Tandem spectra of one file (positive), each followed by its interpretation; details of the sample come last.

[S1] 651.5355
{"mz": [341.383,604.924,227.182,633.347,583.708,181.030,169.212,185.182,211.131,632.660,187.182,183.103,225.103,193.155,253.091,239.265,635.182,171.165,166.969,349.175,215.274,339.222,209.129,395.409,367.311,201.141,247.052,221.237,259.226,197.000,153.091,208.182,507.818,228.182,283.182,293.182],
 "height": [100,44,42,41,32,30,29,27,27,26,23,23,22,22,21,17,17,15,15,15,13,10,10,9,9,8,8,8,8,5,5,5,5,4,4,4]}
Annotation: Ion formula probably C43H71O4+. Some main peaks are unassigned, so the spectrum may be mixed. Eluted at 11.4 min.

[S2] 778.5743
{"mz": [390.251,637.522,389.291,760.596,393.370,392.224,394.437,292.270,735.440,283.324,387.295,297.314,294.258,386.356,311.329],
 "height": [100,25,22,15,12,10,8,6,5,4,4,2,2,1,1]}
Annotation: Ion formula probably C45H81NO7P+. A better scan would help confirm this. Eluted at 15.1 min.

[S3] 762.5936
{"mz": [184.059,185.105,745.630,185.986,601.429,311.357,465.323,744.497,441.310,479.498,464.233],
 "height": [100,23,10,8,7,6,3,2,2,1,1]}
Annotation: A weak lead: PC 34:1, C42H82NO8P, [M+H]+. What was isolated is the M+2 isotope of that ion. Eluted at 18.3 min.

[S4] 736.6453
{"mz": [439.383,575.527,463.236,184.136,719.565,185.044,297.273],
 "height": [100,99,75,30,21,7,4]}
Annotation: Ion formula probably C45H86NO6+. Eluted at 19.0 min.

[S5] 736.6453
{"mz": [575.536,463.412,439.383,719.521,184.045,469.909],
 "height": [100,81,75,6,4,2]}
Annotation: Ion formula probably C45H86NO6+. Eluted at 20.0 min.
Peak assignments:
- 463.412 C30H55O3+
- 575.536 C38H71O3+

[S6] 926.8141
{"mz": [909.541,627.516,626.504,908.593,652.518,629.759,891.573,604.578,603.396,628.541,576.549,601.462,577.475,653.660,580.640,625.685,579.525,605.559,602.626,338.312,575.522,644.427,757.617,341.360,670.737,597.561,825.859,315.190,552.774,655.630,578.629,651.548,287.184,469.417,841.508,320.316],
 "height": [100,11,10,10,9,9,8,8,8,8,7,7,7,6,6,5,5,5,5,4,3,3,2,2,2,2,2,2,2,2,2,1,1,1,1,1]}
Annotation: Ion formula probably C59H108NO6+. A better scan would help confirm this. Some main peaks are unassigned, so the spectrum may be mixed. Eluted at 22.5 min.

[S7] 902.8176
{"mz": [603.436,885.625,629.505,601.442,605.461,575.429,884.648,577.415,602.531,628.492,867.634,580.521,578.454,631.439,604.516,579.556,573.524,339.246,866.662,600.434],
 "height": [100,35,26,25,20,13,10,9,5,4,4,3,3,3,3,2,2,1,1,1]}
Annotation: Ion formula C57H108NO6+; adduct and structure open. Some main peaks are unassigned, so the spectrum may be mixed. Eluted at 24.0 min.

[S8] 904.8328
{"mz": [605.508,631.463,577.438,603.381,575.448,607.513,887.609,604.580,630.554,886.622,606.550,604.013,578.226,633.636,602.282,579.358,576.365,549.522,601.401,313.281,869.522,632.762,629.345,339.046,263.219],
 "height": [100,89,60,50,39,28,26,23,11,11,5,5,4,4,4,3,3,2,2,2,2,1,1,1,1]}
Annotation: Ion formula probably C57H110NO6+. Some main peaks are unassigned, so the spectrum may be mixed. Eluted at 24.7 min.

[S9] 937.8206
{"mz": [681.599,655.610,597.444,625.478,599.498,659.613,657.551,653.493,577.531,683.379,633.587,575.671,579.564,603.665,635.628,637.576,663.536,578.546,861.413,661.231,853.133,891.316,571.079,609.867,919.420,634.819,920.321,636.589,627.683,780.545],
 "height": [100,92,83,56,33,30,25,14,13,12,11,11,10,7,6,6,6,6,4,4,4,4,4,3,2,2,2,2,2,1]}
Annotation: Ion C61H109O6+, likely [M+H]+ of C61H108O6; structure open. Eluted at 26.5 min.
Peak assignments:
- 577.531 C41H69O+
- 599.498 C39H67O4+
- 625.478 C40H65O5+
- 633.587 C41H77O4+
- 635.628 C42H83O3+
- 637.576 C40H77O5+
- 657.551 C42H73O5+
- 681.599 C42H81O6+

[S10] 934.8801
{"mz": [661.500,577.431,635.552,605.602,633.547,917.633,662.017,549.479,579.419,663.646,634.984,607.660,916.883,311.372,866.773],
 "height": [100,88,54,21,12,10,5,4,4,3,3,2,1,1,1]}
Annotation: Ion formula probably C59H116NO6+. Some main peaks are unassigned, so the spectrum may be mixed. Eluted at 27.0 min.

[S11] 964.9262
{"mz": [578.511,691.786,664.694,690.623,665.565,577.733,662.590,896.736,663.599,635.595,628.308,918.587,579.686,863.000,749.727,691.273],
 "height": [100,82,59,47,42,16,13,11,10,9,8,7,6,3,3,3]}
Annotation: Ion formula probably C61H122NO6+. Some main peaks are unassigned, so the spectrum may be mixed. Eluted at 28.5 min.

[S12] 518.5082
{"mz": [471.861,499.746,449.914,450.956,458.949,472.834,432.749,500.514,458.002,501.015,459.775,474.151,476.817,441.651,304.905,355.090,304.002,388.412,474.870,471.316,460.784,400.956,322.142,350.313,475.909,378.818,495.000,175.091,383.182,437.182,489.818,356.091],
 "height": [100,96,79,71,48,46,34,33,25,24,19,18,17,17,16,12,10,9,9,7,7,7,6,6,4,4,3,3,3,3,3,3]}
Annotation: Likely inorganic or metal-containing ion. Eluted at 30.4 min.

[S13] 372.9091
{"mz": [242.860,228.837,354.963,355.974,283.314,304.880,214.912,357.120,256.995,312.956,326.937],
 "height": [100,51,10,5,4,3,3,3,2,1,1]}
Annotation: Likely inorganic or metal-containing ion. Eluted at 31.0 min.

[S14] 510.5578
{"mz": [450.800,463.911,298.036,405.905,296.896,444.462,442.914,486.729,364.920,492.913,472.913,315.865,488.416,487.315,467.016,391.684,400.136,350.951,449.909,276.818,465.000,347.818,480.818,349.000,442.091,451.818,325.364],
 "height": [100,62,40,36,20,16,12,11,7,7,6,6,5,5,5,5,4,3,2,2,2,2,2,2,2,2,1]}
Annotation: Likely inorganic or metal-containing ion. Eluted at 31.9 min.

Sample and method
Species: Mus musculus
MS platform: LTQ-FT Thermo Scientific
Preparation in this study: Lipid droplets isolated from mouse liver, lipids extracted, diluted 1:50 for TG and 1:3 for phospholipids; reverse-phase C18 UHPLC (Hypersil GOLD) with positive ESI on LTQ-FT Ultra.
Method: TG positive mode LC-MS, LTQ ion trap
Material: hepatocyte lipid droplets
Genotype: wild type
Treatment: fed normal chow diet
Dataset: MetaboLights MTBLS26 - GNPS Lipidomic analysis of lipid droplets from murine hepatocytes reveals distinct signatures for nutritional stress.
